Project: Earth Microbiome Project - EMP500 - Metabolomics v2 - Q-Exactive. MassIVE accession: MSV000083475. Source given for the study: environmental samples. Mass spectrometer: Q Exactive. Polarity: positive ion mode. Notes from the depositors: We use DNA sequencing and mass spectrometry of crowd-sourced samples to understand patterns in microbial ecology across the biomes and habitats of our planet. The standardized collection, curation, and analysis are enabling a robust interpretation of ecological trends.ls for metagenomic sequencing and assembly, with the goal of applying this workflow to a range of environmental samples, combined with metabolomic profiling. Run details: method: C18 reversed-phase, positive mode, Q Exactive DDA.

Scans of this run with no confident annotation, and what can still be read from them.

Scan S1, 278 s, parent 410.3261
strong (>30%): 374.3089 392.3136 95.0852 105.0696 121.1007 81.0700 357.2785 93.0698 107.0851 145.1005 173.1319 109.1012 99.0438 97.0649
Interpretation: Best ion formula, uncertain: C24H44NO4+.
Peak formulas, by exact mass: 81.0700 C6H9+; 93.0698 C7H9+; 95.0852 C7H11+; 97.0649 C6H9O+; 99.0438 C5H7O2+; 105.0696 C8H9+; 107.0851 C8H11+; 109.1012 C8H13+; 145.1005 C11H13+; 173.1319 C13H17+; 357.2785 C24H37O2+ (loss of 2 H2O + NH3)

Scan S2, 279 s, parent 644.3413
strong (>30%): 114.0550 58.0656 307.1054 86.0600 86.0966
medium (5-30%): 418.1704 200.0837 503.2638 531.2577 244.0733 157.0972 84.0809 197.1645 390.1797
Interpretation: [M+H]+ of C30H50ClN5O8; a weak lead is [b-MePro] destruxin E chlorohydrin, CCC(C)C1NC(=O)C2C(C)CCN2C(=O)C(CC(O)CCl)OC(=O)CCNC(=O)C(C)N(C)C(=O)C(C(C)C)N(C)C1=O or something close to it. Class: Peptidomimetics.
Peak formulas, by exact mass: 58.0656 C3H8N+; 84.0809 C5H10N+; 86.0600 C4H8NO+; 86.0966 C5H12N+; 114.0550 C5H8NO2+; 157.0972 C7H13N2O2+; 197.1645 C11H21N2O+; 200.0837 C10H15ClNO+; 244.0733 C11H15ClNO3+; 307.1054 C12H20ClN2O5+; 418.1704 C13H29ClN5O8+; 531.2577 C24H40ClN4O7+
Structure candidates for C30H50ClN5O8 [M+H]+, most likely first: 0.35 [b-MePro] destruxin E chlorohydrin, CCC(C)C1NC(=O)C2C(C)CCN2C(=O)C(CC(O)CCl)OC(=O)CCNC(=O)C(C)N(C)C(=O)C(C(C)C)N(C)C1=O; 0.65 something else

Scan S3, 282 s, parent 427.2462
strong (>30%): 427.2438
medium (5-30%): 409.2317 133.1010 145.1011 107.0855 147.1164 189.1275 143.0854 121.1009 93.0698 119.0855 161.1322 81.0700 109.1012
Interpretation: Ion C24H36NaO5+, likely [M+Na]+ of C24H36O5; structure open. This ion alone may not settle the call.
Peak formulas, by exact mass: 81.0700 C6H9+; 93.0698 C7H9+; 107.0855 C8H11+; 109.1012 C8H13+; 119.0855 C9H11+; 133.1010 C10H13+; 143.0854 C11H11+; 145.1011 C11H13+; 147.1164 C11H15+; 161.1322 C12H17+; 189.1275 C13H17O+; 427.2438 precursor

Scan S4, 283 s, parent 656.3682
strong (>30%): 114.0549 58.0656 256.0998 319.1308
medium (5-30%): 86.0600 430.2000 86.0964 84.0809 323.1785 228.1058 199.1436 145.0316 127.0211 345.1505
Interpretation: Small ions: 114.0549 C5H8NO2+, 86.0964 C5H12N+, 86.0600 C4H8NO+, 84.0809 C5H10N+, 58.0656 C3H8N+. No formula scored well. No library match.

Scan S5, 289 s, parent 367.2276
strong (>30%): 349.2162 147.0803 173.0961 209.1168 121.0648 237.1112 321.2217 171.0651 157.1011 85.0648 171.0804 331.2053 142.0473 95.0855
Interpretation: Precursor loses H2O to 349.2162, 2 H2O to 331.2053, CH2O2 to 321.2217. Ranked ion formulas (unconfirmed): C24H31O3+ (81% of fragment height). Under C24H31O3+: fragments: 349.2162 C24H29O2+, 331.2053 C24H27O+, 321.2217 C23H29O+, 209.1168 C12H17O3+, 173.0961 C12H13O+, 171.0804 C12H11O+, 157.1011 C12H13+, 147.0803 C10H11O+, 121.0648 C8H9O+, 95.0855 C7H11+, 85.0648 C5H9O+. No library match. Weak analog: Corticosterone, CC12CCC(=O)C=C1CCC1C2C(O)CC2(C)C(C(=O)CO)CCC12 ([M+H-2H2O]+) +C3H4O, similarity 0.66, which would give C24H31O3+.

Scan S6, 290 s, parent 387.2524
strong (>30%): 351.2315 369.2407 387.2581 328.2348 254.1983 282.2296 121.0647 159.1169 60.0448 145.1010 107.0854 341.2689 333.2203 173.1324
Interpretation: Precursor loses H2O to 369.2407, 2 H2O to 351.2315, 3 H2O to 333.2203. Small ions: 173.1324 C13H17+, 159.1169 C12H15+, 145.1010 C11H13+, 121.0647 C8H9O+, 107.0854 C8H11+, 60.0448 C2H6NO+. No formula scored well. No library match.

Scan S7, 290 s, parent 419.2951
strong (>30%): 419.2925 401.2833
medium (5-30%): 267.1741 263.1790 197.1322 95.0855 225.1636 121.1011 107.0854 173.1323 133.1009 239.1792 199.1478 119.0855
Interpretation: Best ion formula, uncertain: C29H39O2+. A better scan would help confirm this.
Peak formulas, by exact mass: 95.0855 C7H11+; 107.0854 C8H11+; 119.0855 C9H11+; 133.1009 C10H13+; 173.1323 C13H17+; 197.1322 C15H17+; 199.1478 C15H19+; 225.1636 C17H21+; 239.1792 C18H23+; 263.1790 C20H23+; 267.1741 C19H23O+; 401.2833 C29H37O+ (loss of H2O); 419.2925 precursor

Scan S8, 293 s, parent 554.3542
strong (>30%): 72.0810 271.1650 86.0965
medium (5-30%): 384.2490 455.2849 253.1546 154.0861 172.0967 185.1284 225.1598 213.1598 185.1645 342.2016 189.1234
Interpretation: [M+H]+ of C27H47N5O7; a weak lead is CCCC1CC(=O)NCC(=O)NC(C(C)C)C(=O)NC(CC(C)C)C(=O)NC(C)C(=O)NC(C(C)C)C(=O)O1 or something close to it. Class: Peptidomimetics.
Peak formulas, by exact mass: 72.0810 C4H10N+; 86.0965 C5H12N+; 154.0861 C8H12NO2+; 172.0967 C8H14NO3+; 185.1284 C9H17N2O2+; 185.1645 C10H21N2O+; 189.1234 C8H17N2O3+; 213.1598 C11H21N2O2+; 225.1598 C12H21N2O2+; 253.1546 C13H21N2O3+; 271.1650 C13H23N2O4+; 342.2016 C16H28N3O5+; 384.2490 C19H34N3O5+; 455.2849 C22H39N4O6+ (loss of C5H9NO)
Structure candidates for C27H47N5O7 [M+H]+, most likely first: 0.24 CCCC1CC(=O)NCC(=O)NC(C(C)C)C(=O)NC(CC(C)C)C(=O)NC(C)C(=O)NC(C(C)C)C(=O)O1; 0.08 CC(C)CC1NC(=O)C(C(C)C)NC(=O)CNC(=O)CC(C(C)C)OC(=O)C(C(C)C)NC(=O)C(C)NC1=O; 0.68 something else

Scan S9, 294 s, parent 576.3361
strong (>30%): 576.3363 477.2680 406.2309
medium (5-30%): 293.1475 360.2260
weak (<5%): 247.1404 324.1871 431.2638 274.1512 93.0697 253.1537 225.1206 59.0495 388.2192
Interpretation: Best ion formula, uncertain: C27H47N5NaO7+.
Peak formulas, by exact mass: 93.0697 C7H9+; 247.1404 C9H19N4O4+; 274.1512 C10H20N5O4+; 293.1475 C13H22N2NaO4+; 324.1871 C11H26N5O6+; 360.2260 C18H31N3NaO3+; 406.2309 C19H33N3NaO5+; 477.2680 C22H38N4NaO6+ (loss of C5H9NO); 576.3363 precursor

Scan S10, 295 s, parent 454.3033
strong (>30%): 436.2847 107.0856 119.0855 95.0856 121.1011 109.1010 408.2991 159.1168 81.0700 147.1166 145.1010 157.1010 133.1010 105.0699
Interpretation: Best ion formula, uncertain: C29H41O4+. What was isolated is the M+1 isotope of that ion.

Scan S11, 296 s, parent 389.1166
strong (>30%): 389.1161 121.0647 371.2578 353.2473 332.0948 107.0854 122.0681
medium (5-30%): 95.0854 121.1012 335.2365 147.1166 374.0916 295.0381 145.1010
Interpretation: Small ions: 147.1166 C11H15+, 145.1010 C11H13+, 121.0647 C8H9O+, 107.0854 C8H11+, 95.0854 C7H11+. No formula scored well. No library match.

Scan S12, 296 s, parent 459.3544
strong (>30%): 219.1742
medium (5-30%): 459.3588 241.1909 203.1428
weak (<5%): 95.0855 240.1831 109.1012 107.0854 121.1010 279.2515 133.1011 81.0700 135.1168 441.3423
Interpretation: Ranked ion formulas (unconfirmed): C23H47N4O5+ (90% of fragment height). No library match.

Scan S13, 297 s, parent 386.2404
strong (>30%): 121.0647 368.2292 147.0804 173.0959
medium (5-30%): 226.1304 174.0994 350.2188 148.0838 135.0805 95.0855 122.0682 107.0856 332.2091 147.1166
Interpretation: Best ion formula, uncertain: C24H33O4+. What was isolated is the M+1 isotope of that ion.

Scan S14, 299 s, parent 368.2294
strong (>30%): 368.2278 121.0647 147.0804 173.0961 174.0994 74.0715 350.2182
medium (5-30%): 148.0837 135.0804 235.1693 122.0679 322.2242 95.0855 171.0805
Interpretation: Precursor loses H2O to 350.2182, CH2O2 to 322.2242. Ranked ion formulas (unconfirmed): C17H30N5O4+ (92% of fragment height). If right, neutral C17H29N5O4, [M+H]+. Under C17H30N5O4+: peaks explained: 350.2182 C17H28N5O3+, 322.2242 C16H28N5O2+, 173.0961 C12H13O+, 171.0805 C12H11O+, 147.0804 C10H11O+, 135.0804 C9H11O+, 121.0647 C8H9O+, 95.0855 C7H11+. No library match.

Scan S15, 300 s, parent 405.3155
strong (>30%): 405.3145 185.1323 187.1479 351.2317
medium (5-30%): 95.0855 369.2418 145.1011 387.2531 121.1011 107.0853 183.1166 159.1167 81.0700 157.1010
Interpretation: Best ion formula, uncertain: C29H41O+.
Peak formulas, by exact mass: 81.0700 C6H9+; 95.0855 C7H11+; 107.0853 C8H11+; 145.1011 C11H13+; 157.1010 C12H13+; 159.1167 C12H15+; 183.1166 C14H15+; 185.1323 C14H17+; 187.1479 C14H19+; 405.3145 precursor

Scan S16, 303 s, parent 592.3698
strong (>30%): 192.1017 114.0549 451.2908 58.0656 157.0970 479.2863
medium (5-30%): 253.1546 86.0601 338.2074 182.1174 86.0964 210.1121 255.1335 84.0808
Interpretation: Likely Destruxin A4, C=CCC1OC(=O)CCNC(=O)C(C)N(C)C(=O)C(C(C)CC)N(C)C(=O)C(C(C)CC)NC(=O)C2CCCN2C1=O or a close isomer (C30H49N5O7, [M+H]+). Class: Peptidomimetics.
Peak formulas, by exact mass: 58.0656 C3H8N+; 84.0808 C5H10N+; 86.0601 C4H8NO+; 86.0964 C5H12N+; 114.0549 C5H8NO2+; 157.0970 C7H13N2O2+; 182.1174 C10H16NO2+; 192.1017 C11H14NO2+; 210.1121 C11H16NO3+; 253.1546 C13H21N2O3+; 255.1335 C12H19N2O4+; 338.2074 C17H28N3O4+; 451.2908 C23H39N4O5+; 479.2863 C24H39N4O6+

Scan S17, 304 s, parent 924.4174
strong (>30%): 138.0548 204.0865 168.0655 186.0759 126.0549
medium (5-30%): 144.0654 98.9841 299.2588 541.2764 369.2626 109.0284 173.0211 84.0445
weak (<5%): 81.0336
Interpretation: Small ions: 168.0655 C8H10NO3+, 144.0654 C6H10NO3+, 138.0548 C7H8NO2+, 126.0549 C6H8NO2+, 109.0284 C6H5O2+, 84.0445 C4H6NO+. No formula scored well. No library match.

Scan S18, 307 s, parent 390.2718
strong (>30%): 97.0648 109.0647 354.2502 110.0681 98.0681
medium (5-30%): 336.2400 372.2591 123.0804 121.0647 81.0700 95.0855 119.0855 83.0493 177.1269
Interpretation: Ion C24H37O4+, likely [M+H]+ of C24H36O4; structure open. Class: Steroids and steroid derivatives. What was isolated is the M+1 isotope of that ion.

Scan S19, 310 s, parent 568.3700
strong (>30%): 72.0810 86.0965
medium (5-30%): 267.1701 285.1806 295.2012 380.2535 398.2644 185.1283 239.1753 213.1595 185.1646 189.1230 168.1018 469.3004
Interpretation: [M+H]+ of C28H49N5O7; a weak lead is CCCCC1CC(=O)NCC(=O)NC(C(C)C)C(=O)NC(CC(C)C)C(=O)NC(C)C(=O)NC(C(C)C)C(=O)O1 or something close to it. Class: Peptidomimetics.
Peak formulas, by exact mass: 72.0810 C4H10N+; 86.0965 C5H12N+; 168.1018 C9H14NO2+; 185.1283 C9H17N2O2+; 185.1646 C10H21N2O+; 189.1230 C8H17N2O3+; 213.1595 C11H21N2O2+; 239.1753 C13H23N2O2+; 267.1701 C14H23N2O3+; 285.1806 C14H25N2O4+; 295.2012 C16H27N2O3+; 380.2535 C20H34N3O4+; 398.2644 C20H36N3O5+; 469.3004 C23H41N4O6+ (loss of C5H9NO)

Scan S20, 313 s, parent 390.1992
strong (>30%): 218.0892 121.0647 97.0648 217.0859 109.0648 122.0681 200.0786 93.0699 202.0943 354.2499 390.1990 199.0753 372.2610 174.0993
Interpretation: Best ion formula, uncertain: C22H29O6+. What was isolated is the M+1 isotope of that ion.

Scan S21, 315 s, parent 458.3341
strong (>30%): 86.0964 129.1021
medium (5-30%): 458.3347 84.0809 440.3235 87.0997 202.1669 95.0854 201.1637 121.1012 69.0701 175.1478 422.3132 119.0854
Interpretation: Precursor loses H2O to 440.3235, 2 H2O to 422.3132. Ranked ion formulas (unconfirmed): C22H44N5O5+ (95% of fragment height). If right, neutral C22H43N5O5, [M+H]+. Under C22H44N5O5+: fragments: 440.3235 C22H42N5O4+, 422.3132 C22H40N5O3+, 202.1669 C8H20N5O+, 201.1637 C15H21+, 175.1478 C13H19+, 129.1021 C6H13N2O+, 119.0854 C9H11+, 95.0854 C7H11+, 86.0964 C5H12N+, 84.0809 C5H10N+, 69.0701 C5H9+. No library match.

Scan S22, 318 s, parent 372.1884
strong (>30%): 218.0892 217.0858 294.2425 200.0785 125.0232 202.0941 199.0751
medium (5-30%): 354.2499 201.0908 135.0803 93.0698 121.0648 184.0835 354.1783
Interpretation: Precursor loses H2O to 354.1783. Small ions: 135.0803 C9H11O+, 125.0232 C6H5O3+, 121.0648 C8H9O+, 93.0698 C7H9+. No formula scored well. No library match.

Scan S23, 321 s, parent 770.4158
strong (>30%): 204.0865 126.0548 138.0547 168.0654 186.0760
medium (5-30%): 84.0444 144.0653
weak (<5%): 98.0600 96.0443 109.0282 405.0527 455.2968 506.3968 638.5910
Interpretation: Small ions: 168.0654 C8H10NO3+, 144.0653 C6H10NO3+, 138.0547 C7H8NO2+, 126.0548 C6H8NO2+, 84.0444 C4H6NO+. No formula scored well. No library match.

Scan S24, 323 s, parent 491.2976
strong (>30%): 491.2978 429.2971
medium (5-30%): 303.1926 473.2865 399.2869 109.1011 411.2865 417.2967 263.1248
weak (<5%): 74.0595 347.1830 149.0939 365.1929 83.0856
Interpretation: Ion C26H44NaO7+, likely [M+Na]+ of C26H44O7; structure open.
Peak formulas, by exact mass: 109.1011 C8H13+; 263.1248 C13H20NaO4+; 303.1926 C17H28NaO3+; 347.1830 C18H28NaO5+; 399.2869 C24H40NaO3+ (loss of C2H4O4); 411.2865 C25H40NaO3+ (loss of CH4O4); 417.2967 C24H42NaO4+ (loss of C2H2O3); 429.2971 C25H42NaO4+ (loss of CH2O3); 473.2865 C26H42NaO6+ (loss of H2O); 491.2978 precursor

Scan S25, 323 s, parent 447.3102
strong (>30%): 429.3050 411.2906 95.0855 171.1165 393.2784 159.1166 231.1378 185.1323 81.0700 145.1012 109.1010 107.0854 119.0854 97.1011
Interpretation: The ion is C27H43O5+.
Peak formulas, by exact mass: 81.0700 C6H9+; 95.0855 C7H11+; 97.1011 C7H13+; 107.0854 C8H11+; 109.1010 C8H13+; 119.0854 C9H11+; 145.1012 C11H13+; 159.1166 C12H15+; 171.1165 C13H15+; 185.1323 C14H17+; 231.1378 C15H19O2+; 393.2784 C27H37O2+ (loss of 3 H2O)

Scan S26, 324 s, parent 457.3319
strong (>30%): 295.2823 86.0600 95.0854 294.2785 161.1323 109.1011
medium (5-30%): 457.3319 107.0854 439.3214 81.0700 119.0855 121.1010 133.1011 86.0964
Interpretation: Precursor loses H2O to 439.3214. Small ions: 161.1323 C12H17+, 133.1011 C10H13+, 119.0855 C9H11+, 109.1011 C8H13+, 107.0854 C8H11+, 95.0854 C7H11+, 86.0964 C5H12N+, 86.0600 C4H8NO+, 81.0700 C6H9+. No formula scored well. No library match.

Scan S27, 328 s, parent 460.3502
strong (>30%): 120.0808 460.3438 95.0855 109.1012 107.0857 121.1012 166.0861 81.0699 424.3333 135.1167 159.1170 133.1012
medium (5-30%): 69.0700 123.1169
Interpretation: Small ions: 166.0861 C9H12NO2+, 159.1170 C12H15+, 135.1167 C10H15+, 133.1012 C10H13+, 123.1169 C9H15+, 120.0808 C8H10N+, 109.1012 C8H13+, 107.0857 C8H11+, 95.0855 C7H11+, 81.0699 C6H9+, 69.0700 C5H9+. No formula scored well. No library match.

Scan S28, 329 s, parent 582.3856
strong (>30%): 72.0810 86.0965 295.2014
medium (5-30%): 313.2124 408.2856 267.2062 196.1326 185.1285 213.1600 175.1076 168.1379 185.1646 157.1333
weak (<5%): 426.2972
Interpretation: Best ion formula, uncertain: C29H52N5O7+.
Peak formulas, by exact mass: 72.0810 C4H10N+; 86.0965 C5H12N+; 157.1333 C8H17N2O+; 168.1379 C10H18NO+; 175.1076 C7H15N2O3+; 185.1285 C9H17N2O2+; 185.1646 C10H21N2O+; 196.1326 C11H18NO2+; 213.1600 C11H21N2O2+; 267.2062 C15H27N2O2+; 295.2014 C16H27N2O3+; 313.2124 C16H29N2O4+; 408.2856 C22H38N3O4+

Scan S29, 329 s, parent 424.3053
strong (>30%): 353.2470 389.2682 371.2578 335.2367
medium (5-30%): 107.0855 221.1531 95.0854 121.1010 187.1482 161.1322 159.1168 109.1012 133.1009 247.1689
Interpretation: Likely CC(CCC(=O)O)C1CCC2C3C(=O)C(O)C4CC(O)CCC4(C)C3CCC12C or a close isomer (C24H38O5, [M+NH4]+). Class: Steroids and steroid derivatives.
Peak formulas, by exact mass: 95.0854 C7H11+; 107.0855 C8H11+; 109.1012 C8H13+; 133.1009 C10H13+; 159.1168 C12H15+; 161.1322 C12H17+; 187.1482 C14H19+; 221.1531 C14H21O2+; 247.1689 C16H23O2+; 335.2367 C24H31O+ (loss of H11NO4); 353.2470 C24H33O2+ (loss of H9NO3); 371.2578 C24H35O3+ (loss of 2 H2O + NH3); 389.2682 C24H37O4+ (loss of H2O + NH3)
Structure candidates for C24H38O5 [M+NH4]+, most likely first: 0.14 CC(CCC(=O)O)C1CCC2C3C(=O)C(O)C4CC(O)CCC4(C)C3CCC12C; 0.86 something else
